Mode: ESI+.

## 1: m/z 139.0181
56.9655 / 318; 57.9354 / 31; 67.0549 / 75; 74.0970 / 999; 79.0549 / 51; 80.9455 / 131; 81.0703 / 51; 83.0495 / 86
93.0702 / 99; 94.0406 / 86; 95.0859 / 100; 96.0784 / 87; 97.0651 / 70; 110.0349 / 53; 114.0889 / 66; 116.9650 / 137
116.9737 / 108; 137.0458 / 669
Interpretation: Reads as inorganic or metal-containing ion. A better scan would help confirm this. Estimated probability 0.78. Eluted at 145 s.

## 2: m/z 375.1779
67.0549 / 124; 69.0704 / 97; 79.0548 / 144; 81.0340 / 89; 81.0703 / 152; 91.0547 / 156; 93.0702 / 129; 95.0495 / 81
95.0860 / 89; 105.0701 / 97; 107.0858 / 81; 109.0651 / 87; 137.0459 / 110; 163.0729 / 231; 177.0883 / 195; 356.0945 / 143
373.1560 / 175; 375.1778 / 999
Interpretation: Fragments with one fitting formula: 109.0651 C7H9O+, 107.0858 C8H11+, 105.0701 C8H9+, 95.0860 C7H11+, 95.0495 C6H7O+, 93.0702 C7H9+, 91.0547 C7H7+, 81.0703 C6H9+, 81.0340 C5H5O+, 79.0548 C6H7+, 69.0704 C5H9+, 67.0549 C5H7+. No confident formula. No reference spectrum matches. Eluted at 146 s.

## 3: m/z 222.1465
56.9655 / 88; 58.0658 / 92 (C3H8N+ loss of C8H13NaO2); 67.0548 / 81 (C5H7+ loss of C6H14NNaO2); 69.0705 / 65 (C5H9+ loss of C6H12NNaO2); 79.0547 / 93 (C6H7+ loss of C5H14NNaO2); 81.0704 / 92 (C6H9+ loss of C5H12NNaO2); 91.0546 / 127 (C7H7+ loss of C4H14NNaO2); 93.0703 / 97 (C7H9+ loss of C4H12NNaO2)
95.0859 / 73 (C7H11+ loss of C4H10NNaO2); 105.0702 / 70 (C8H9+ loss of C3H12NNaO2); 119.0494 / 80; 119.0859 / 66 (C9H11+ loss of C2H10NNaO2); 155.9745 / 125; 176.9806 / 111; 177.9565 / 70; 199.9963 / 84
200.9723 / 148; 222.1462 / 999 (C11H21NNaO2+ precursor)
Interpretation: The ion is C11H21NNaO2+. Another ion of the same compound would help confirm this. Estimated probability 0.93. Eluted at 146 s.

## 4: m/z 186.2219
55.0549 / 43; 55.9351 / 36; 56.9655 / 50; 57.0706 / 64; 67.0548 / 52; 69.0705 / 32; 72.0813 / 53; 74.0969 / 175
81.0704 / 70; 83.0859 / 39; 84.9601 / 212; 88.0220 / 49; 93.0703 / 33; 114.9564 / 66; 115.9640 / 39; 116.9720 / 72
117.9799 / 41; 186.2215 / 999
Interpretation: Best ion formula, uncertain: C12H28N+. Eluted at 146 s.

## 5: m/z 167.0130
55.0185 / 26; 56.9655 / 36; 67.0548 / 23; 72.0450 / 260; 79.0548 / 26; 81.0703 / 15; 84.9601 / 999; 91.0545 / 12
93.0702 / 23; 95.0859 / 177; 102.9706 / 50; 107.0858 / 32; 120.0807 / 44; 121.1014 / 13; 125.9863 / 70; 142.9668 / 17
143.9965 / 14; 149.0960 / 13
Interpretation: Fragments with one fitting formula: 72.0450 C3H6NO+. No confident formula. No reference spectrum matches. Eluted at 146 s.

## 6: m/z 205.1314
56.9655 / 91; 67.0549 / 74 (C5H7+ loss of C5H11N2NaO); 73.0654 / 75 (C4H9O+ loss of C6H9N2Na); 79.0548 / 65 (C6H7+ loss of C4H11N2NaO); 81.0704 / 87 (C6H9+ loss of C4H9N2NaO); 91.0547 / 97 (C7H7+ loss of C3H11N2NaO); 93.0702 / 71 (C7H9+ loss of C3H9N2NaO); 105.0701 / 121 (C8H9+ loss of C2H9N2NaO)
112.1122 / 149 (C7H14N+ loss of C3H4NNaO); 113.9639 / 100; 117.0702 / 71 (C9H9+ loss of CH9N2NaO); 119.0856 / 66 (C9H11+ loss of CH7N2NaO); 126.0553 / 67; 129.1387 / 111 (C7H17N2+ loss of C3HNaO); 131.0858 / 65 (C10H11+ loss of H7N2NaO); 138.0547 / 93
178.1202 / 497 (C9H17NNaO+ loss of HCN); 205.1314 / 999 (C10H18N2NaO+ precursor)
Interpretation: The ion is C10H18N2NaO+. A better scan would help confirm this. Estimated probability 0.90. Eluted at 146 s.

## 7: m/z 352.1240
55.0550 / 799 (C4H7+); 67.0549 / 436 (C5H7+); 71.0862 / 295 (C5H11+); 79.0547 / 426 (C6H7+); 81.0704 / 343 (C6H9+); 83.0496 / 652 (C5H7O+); 91.0546 / 485 (C7H7+); 93.0702 / 359 (C7H9+)
101.0601 / 999 (C5H9O2+); 111.0442 / 936 (C6H7O2+); 117.0701 / 286 (C9H9+); 119.0858 / 299 (C9H11+); 121.0286 / 387 (C7H5O2+); 129.0548 / 352 (C6H9O3+); 181.0860 / 305 (C10H13O3+ loss of C3H9NO7); 189.1636 / 276
274.0914 / 583; 317.2101 / 557
Interpretation: Best ion formula, uncertain: C13H22NO10+. A better scan would help confirm this. Estimated probability 0.83. Eluted at 146 s.

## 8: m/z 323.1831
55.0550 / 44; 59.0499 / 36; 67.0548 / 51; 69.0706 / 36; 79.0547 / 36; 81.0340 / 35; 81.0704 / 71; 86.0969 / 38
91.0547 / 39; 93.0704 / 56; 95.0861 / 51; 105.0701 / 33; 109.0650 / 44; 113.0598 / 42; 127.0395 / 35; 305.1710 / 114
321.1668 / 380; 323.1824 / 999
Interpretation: Fragments with one fitting formula: 127.0395 C6H7O3+, 113.0598 C6H9O2+, 109.0650 C7H9O+, 105.0701 C8H9+, 95.0861 C7H11+, 93.0704 C7H9+, 91.0547 C7H7+, 86.0969 C5H12N+, 81.0704 C6H9+, 81.0340 C5H5O+, 79.0547 C6H7+, 69.0706 C5H9+, 67.0548 C5H7+, 59.0499 C3H7O+, 55.0550 C4H7+. No confident formula. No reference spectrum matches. Eluted at 145 s.

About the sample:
Organism: Mus musculus
Instrument: Q Exactive
Preparation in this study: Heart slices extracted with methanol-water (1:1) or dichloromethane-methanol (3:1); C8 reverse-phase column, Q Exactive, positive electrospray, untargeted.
Run details: material: heart slices; extract: methanol-water (1:1); method: C8 column, positive mode, Q Exactive; latitude and longitude as deposited: 35.19 N, 97.44 W
Dataset: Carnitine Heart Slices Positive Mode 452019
